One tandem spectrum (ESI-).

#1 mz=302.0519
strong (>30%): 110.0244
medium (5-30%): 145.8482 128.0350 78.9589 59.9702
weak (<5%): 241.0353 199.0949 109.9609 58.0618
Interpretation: Ion C11H12NO9-, likely [M-H-H2O]- of C11H15NO10; structure open. Class: Carboxylic acids and derivatives. This ion alone may not settle the call. Confidence 0.88. Elutes at 3.5 min. CE 35.
Peaks:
  241.0353 = C10H9O7- (loss of CH3NO2)
  128.0350 = C5H6NO3-
  110.0244 = C5H4NO2-

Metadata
Organism: Homo sapiens
MS platform: Thermo Fusion Tribrid Orbitrap
Sample: clinical group: non-IBD control; treatment: none (non-IBD control); material: colon biopsy; sample source: Biopsy; factor: Control; chromatography: Reversed phase; ACQUITY UPLC CSH C18 (100 x 1 mm, 1.7 um)
Title: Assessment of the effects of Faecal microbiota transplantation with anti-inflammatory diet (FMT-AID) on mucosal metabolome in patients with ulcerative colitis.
